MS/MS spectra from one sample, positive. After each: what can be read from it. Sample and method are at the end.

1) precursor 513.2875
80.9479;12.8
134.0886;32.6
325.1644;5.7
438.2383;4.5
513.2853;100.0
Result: Tentative composition C28H42NaO7+. Another ion of the same compound would help confirm this. It comes off at 4.7 min.

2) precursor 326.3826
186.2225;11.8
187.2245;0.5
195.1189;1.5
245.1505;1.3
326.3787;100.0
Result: [M]+ of C22H48N; probably Didecyl-dimethylammonium, CCCCCCCCCC[N+](C)(C)CCCCCCCCCC or a near isomer. It comes off at 3.3 min.
Peaks:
  326.3787 = C22H48N+ (precursor)
  186.2225 = C12H28N+ (loss of C10H20)
Ranked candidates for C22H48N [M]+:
  Didecyl-dimethylammonium, CCCCCCCCCC[N+](C)(C)CCCCCCCCCC (0.71)
  something else (0.29)

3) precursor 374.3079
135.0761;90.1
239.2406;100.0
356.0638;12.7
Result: Tentative composition C22H41NNaO2+. Another ion of the same compound would help confirm this. It comes off at 3.7 min.

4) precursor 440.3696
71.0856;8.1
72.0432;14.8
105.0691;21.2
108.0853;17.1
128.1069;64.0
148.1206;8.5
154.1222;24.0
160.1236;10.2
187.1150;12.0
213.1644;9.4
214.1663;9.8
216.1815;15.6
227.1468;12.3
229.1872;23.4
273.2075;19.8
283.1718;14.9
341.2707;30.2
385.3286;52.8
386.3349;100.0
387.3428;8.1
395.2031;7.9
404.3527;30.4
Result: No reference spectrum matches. Formula: undetermined. Neutral losses: 3 H2O to 386.3349. Low-mass fragments fit 105.0691 C8H9+, 71.0856 C5H11+. It comes off at 2.6 min.

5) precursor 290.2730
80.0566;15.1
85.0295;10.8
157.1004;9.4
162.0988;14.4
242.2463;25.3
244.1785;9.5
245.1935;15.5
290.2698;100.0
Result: Tentative composition C16H36NO3+. A better scan would help confirm this. It comes off at 2.8 min.

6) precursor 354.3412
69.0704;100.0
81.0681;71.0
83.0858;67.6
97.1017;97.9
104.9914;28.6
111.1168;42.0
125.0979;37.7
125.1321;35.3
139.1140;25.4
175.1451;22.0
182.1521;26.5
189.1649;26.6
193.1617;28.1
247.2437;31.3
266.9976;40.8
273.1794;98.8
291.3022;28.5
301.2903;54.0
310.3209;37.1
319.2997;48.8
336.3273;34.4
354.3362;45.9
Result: Tentative composition C22H44NO2+. It comes off at 4.0 min.
Peaks:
  354.3362 = C22H44NO2+ (precursor)
  336.3273 = C22H42NO+ (loss of H2O)
  319.2997 = C22H39O+ (loss of H2O + NH3)
  301.2903 = C22H37+ (loss of 2 H2O + NH3)
  125.1321 = C9H17+
  111.1168 = C8H15+
  97.1017 = C7H13+
  83.0858 = C6H11+
  69.0704 = C5H9+

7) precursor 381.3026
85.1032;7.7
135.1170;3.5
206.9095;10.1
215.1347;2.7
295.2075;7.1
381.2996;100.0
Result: Tentative composition C21H42NaO4+. Another ion of the same compound would help confirm this. It comes off at 4.9 min.

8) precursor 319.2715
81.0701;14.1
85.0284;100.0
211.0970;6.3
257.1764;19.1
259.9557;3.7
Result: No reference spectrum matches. Formula: undetermined. Low-mass fragments fit 85.0284 C4H5O2+, 81.0701 C6H9+. It comes off at 2.2 min.

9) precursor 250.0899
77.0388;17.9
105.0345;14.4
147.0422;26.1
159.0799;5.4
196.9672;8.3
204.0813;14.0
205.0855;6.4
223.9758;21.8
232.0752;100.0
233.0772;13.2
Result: [M+H]+ of C16H11NO2; best candidate, uncertain: 2-Cyano-3,3-diphenylacrylic acid, N#CC(C(=O)O)=C(c1ccccc1)c1ccccc1. A better scan would help confirm this. It comes off at 3.6 min.
Peaks:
  232.0752 = C16H10NO+ (loss of H2O)
  204.0813 = C15H10N+ (loss of CH2O2)
  77.0388 = C6H5+ (loss of C10H7NO2)
Ranked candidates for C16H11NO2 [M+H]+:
  2-Cyano-3,3-diphenylacrylic acid, N#CC(C(=O)O)=C(c1ccccc1)c1ccccc1 (0.52)
  something else (0.48)

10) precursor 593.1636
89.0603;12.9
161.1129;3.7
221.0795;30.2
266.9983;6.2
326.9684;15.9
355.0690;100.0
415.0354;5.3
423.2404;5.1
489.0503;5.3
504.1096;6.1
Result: Likely siloxane background ion. A better scan would help confirm this. It comes off at 4.5 min.

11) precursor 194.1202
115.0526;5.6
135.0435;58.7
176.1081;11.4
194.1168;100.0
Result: Tentative composition C11H16NO2+. It comes off at 0.5 min.
Peaks:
  194.1168 = C11H16NO2+ (precursor)
  135.0435 = C8H7O2+ (loss of C3H9N)

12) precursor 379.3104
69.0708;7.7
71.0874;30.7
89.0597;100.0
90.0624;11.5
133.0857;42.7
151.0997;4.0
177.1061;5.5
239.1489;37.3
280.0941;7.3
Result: [M+H]+ of C20H42O6; a weak lead is 2-[2-[2-[2-(2-decoxyethoxy)ethoxy]ethoxy]ethoxy]ethanol, CCCCCCCCCCOCCOCCOCCOCCOCCO or something close to it. Class: Organooxygen compounds. It comes off at 3.2 min.
Peaks:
  239.1489 = C10H23O6+ (loss of C10H20)
  133.0857 = C6H13O3+
  89.0597 = C4H9O2+
  69.0708 = C5H9+
Ranked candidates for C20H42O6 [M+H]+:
  2-[2-[2-[2-(2-decoxyethoxy)ethoxy]ethoxy]ethoxy]ethanol, CCCCCCCCCCOCCOCCOCCOCCOCCO (0.58)
  CCCCCCC(C)CCOCCOCCOCCOCCOCCO (0.03)
  something else (0.39)

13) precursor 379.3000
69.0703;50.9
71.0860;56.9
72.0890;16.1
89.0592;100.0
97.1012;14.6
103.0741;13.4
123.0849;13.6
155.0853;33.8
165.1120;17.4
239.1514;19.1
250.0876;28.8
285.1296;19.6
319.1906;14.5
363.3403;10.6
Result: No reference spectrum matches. Formula candidates: C20H44O4P+ (score 0.18, explains 54%). Low-mass fragments fit 155.0853 C12H11+, 97.1012 C7H13+, 89.0592 C4H9O2+, 71.0860 C5H11+, 69.0703 C5H9+. It comes off at 4.4 min.

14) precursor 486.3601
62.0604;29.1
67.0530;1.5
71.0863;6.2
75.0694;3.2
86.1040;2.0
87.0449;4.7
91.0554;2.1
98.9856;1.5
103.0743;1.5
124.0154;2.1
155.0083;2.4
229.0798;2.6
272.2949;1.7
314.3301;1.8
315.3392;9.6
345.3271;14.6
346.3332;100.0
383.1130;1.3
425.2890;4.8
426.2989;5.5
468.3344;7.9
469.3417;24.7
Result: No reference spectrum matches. Formula: undetermined. Low-mass fragments fit 71.0863 C5H11+, 62.0604 C2H8NO+. It comes off at 3.7 min.

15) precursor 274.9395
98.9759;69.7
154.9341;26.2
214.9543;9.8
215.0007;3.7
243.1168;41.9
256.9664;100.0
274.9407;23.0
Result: Likely inorganic or metal-containing ion. It comes off at 1.0 min.

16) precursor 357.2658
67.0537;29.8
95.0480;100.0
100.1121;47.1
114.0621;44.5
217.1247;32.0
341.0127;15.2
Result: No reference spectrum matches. Formula: undetermined. Low-mass fragments fit 100.1121 C6H14N+, 67.0537 C5H7+. It comes off at 3.2 min.

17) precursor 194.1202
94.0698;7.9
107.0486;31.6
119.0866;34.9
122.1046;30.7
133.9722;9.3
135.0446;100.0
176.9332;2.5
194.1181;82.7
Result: Tentative composition C11H16NO2+. It comes off at 1.8 min.
Peaks:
  194.1181 = C11H16NO2+ (precursor)
  135.0446 = C8H7O2+ (loss of C3H9N)
  107.0486 = C7H7O+ (loss of C4H9NO)

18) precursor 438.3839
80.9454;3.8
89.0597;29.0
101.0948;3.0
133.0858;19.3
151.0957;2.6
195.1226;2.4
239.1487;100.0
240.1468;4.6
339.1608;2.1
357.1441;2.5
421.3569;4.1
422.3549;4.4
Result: Ion C23H52NO6+, likely [M+NH4]+ of C23H48O6; structure open. Class: Organooxygen compounds. It comes off at 3.7 min.
Peaks:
  239.1487 = C10H23O6+ (loss of C13H29N)
Ranked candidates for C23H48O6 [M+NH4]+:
  2-[2-[2-[2-(2-tridecoxyethoxy)ethoxy]ethoxy]ethoxy]ethanol, CCCCCCCCCCCCCOCCOCCOCCOCCOCCO (0.13)
  CCCCCCCCCCCC(C)OCCOCCOCCOCCOCCO (in silico) (0.08)
  CCCCCCCC(CCCCC)OCCOCCOCCOCCOCCO (0.03)
  something else (0.76)

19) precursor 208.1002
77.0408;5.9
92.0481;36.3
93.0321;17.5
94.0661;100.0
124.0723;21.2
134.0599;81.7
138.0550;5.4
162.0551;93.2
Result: [M+H]+ of C11H13NO3; best candidate, uncertain: ethyl 3-acetamidobenzoate, CCOC(=O)c1cccc(NC(C)=O)c1. Class: Benzene and substituted derivatives. It comes off at 1.3 min.
Peaks:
  162.0551 = C9H8NO2+ (loss of C2H6O)
  138.0550 = C7H8NO2+ (loss of C4H6O)
  134.0599 = C8H8NO+ (loss of C3H6O2)
  94.0661 = C6H8N+ (loss of C5H6O3)
Ranked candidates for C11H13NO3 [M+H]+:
  ethyl 3-acetamidobenzoate, CCOC(=O)c1cccc(NC(C)=O)c1 (0.61)
  something else (0.39)

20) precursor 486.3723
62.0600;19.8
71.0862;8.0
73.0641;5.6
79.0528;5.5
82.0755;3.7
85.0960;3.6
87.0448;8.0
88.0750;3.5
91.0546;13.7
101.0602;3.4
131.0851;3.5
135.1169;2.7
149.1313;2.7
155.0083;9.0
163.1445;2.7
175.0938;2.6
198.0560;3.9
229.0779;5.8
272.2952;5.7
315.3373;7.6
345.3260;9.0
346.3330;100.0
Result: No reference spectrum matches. Formula candidates: C29H48N3O3+ (score 0.80, explains 80%). The first would be C29H47N3O3 as [M+H]+. Assuming C29H48N3O3+: main product ions: 345.3260 C23H41N2+, 315.3373 C19H43N2O+, 272.2952 C17H38NO+, 91.0546 C7H7+, 87.0448 C4H7O2+, 73.0641 C4H9O+, 71.0862 C5H11+, 62.0600 C2H8NO+. It comes off at 3.8 min.

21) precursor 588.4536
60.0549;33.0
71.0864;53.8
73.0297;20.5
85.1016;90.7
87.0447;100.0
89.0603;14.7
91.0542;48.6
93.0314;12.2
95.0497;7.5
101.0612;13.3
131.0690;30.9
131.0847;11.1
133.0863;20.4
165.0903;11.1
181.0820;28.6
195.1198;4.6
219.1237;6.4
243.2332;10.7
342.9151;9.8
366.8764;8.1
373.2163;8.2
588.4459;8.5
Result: Tentative composition C32H62NO8+. It comes off at 3.8 min.
Peaks:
  588.4459 = C32H62NO8+ (precursor)
  243.2332 = C15H31O2+
  219.1237 = C10H19O5+
  165.0903 = C10H13O2+
  131.0847 = C10H11+
  131.0690 = C6H11O3+
  95.0497 = C6H7O+
  91.0542 = C7H7+
  87.0447 = C4H7O2+
  85.1016 = C6H13+
  71.0864 = C5H11+

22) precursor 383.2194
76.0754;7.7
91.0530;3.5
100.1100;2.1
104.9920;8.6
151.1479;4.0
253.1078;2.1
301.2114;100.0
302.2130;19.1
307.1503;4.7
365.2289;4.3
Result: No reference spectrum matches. Formula candidates: C19H31N2O6+ (score 0.22, explains 76%). Low-mass fragments fit 76.0754 C3H10NO+. It comes off at 4.7 min.

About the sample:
Mass spectrometer: 6560 Q-TOF LC/MS
Study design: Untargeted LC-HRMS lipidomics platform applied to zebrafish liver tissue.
Run type: pooled QC
Project: Lipidomics of zebrafish liver tissues
Keywords: lipidomics
